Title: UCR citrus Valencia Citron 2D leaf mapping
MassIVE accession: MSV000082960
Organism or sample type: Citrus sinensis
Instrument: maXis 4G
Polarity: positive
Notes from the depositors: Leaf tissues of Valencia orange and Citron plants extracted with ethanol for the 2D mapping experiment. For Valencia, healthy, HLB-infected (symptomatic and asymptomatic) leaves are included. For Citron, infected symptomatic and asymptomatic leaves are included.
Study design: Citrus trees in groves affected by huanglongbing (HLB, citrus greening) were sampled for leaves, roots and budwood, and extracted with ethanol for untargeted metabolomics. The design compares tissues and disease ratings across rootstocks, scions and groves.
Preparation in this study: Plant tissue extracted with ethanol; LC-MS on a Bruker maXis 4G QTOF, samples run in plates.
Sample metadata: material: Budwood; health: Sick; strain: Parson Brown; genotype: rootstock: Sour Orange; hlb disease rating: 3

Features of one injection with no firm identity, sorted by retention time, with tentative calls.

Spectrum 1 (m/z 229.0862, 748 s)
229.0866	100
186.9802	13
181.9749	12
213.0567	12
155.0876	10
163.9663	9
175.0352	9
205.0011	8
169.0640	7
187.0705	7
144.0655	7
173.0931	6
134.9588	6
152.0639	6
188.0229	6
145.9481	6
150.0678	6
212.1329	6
Tentative composition C14H13O3+.

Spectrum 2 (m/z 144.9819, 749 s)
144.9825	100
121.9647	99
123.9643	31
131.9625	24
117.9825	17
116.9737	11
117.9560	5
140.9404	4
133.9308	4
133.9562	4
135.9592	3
Likely inorganic or metal-containing ion.

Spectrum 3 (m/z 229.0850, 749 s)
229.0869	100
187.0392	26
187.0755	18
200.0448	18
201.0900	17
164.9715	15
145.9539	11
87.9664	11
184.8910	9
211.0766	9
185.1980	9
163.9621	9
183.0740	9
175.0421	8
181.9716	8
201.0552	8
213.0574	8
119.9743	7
The ion is C14H13O3+.

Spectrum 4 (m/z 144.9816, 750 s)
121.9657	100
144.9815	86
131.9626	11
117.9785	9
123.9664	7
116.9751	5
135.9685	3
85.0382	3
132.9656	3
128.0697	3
Likely inorganic or metal-containing ion.

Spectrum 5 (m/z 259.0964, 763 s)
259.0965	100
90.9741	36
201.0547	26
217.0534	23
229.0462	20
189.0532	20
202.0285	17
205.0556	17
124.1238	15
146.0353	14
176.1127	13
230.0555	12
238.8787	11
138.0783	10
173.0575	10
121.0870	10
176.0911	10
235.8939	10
Tentative composition C15H15O4+.

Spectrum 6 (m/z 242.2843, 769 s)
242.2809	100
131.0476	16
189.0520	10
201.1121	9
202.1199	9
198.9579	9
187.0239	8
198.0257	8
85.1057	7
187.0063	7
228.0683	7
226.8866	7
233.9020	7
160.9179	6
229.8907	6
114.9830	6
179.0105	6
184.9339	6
Tentative composition C16H36N+.

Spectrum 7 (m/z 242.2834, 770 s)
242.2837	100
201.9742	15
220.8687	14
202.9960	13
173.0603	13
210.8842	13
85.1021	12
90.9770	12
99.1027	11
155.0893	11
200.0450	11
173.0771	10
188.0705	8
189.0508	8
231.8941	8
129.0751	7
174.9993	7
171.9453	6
Tentative composition C16H36N+. A better scan would help confirm this.

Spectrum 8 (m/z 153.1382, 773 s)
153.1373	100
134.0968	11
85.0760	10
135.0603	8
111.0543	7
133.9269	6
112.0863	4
Tentative composition C9H17N2+.

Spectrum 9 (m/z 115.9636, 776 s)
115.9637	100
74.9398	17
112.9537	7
Likely inorganic or metal-containing ion. A better scan would help confirm this.

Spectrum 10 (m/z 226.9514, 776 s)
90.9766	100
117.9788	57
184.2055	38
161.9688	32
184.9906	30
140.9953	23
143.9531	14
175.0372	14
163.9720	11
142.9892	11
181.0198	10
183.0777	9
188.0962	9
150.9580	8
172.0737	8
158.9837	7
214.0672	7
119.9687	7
Likely inorganic or metal-containing ion. A better scan would help confirm this.

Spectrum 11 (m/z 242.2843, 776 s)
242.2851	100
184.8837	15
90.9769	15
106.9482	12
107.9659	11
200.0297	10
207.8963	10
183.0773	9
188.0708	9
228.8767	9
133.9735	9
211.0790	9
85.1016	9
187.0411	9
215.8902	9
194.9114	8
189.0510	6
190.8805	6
Tentative composition C16H36N+.

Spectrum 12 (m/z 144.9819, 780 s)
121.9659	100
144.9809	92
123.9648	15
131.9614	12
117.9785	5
Likely inorganic or metal-containing ion.

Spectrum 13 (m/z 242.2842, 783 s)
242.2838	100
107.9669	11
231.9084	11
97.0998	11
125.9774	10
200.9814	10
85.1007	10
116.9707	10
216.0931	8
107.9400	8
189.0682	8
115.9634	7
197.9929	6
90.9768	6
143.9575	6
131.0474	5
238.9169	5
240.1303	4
Tentative composition C16H36N+.

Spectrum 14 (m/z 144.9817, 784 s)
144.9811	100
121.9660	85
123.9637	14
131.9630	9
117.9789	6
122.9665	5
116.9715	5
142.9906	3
Likely inorganic or metal-containing ion.

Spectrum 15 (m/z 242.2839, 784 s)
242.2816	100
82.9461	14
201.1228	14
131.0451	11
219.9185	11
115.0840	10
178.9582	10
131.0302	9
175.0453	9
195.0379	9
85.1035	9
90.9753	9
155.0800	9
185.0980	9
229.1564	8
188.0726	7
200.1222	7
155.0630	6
Tentative composition C16H36N+.

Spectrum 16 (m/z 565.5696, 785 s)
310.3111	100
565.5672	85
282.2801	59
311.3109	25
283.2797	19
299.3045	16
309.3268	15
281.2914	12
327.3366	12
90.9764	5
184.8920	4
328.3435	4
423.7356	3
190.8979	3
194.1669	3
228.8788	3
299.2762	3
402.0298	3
[M+H]+ of C36H72N2O2; probably N-[2-(hexadecanoylamino)ethyl]octadecanamide, CCCCCCCCCCCCCCCCCC(=O)NCCNC(=O)CCCCCCCCCCCCCCC or a near isomer.
Chance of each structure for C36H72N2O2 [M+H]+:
N-[2-(hexadecanoylamino)ethyl]octadecanamide, CCCCCCCCCCCCCCCCCC(=O)NCCNC(=O)CCCCCCCCCCCCCCC 71%
not listed 29%
Peak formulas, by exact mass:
m/z 282.2801 C18H36NO+
m/z 299.3045 C18H39N2O+
m/z 309.3268 C20H41N2+
m/z 310.3111 C20H40NO+
m/z 327.3366 C20H43N2O+
m/z 565.5672 precursor

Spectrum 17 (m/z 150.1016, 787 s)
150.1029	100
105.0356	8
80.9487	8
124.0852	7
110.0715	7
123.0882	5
Tentative composition C8H12N3+. A better scan would help confirm this.

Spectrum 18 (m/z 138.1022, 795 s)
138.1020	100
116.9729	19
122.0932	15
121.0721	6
Tentative composition C7H12N3+.

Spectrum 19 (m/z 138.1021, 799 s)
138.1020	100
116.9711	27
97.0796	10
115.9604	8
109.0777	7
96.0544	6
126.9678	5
The ion is C7H12N3+. A better scan would help confirm this.

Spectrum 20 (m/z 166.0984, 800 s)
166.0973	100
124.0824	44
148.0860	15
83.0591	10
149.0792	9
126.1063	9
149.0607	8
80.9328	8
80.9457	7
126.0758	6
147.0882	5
Tentative composition C8H12N3O+. A better scan would help confirm this.

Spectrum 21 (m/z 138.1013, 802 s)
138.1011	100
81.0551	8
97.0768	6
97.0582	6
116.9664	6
Tentative composition C7H12N3+. A better scan would help confirm this.

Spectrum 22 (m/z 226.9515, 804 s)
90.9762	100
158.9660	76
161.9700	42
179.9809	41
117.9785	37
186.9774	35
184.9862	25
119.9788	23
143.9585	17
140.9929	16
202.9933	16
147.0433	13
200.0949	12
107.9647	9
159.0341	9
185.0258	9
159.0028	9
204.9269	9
Likely inorganic or metal-containing ion. A better scan would help confirm this.

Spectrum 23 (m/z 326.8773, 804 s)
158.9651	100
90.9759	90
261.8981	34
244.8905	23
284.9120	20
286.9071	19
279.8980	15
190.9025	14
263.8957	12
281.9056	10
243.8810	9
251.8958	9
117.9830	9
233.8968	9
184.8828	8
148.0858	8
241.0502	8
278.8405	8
Likely inorganic or metal-containing ion. A better scan would help confirm this.

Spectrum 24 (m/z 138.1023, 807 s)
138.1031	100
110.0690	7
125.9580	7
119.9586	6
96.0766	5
Likely formula C7H11N3 ([M+H]+, ion C7H12N3+).

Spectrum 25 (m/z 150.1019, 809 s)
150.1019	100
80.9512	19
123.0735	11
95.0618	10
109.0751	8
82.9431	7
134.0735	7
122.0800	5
The ion is C8H12N3+. A better scan would help confirm this.
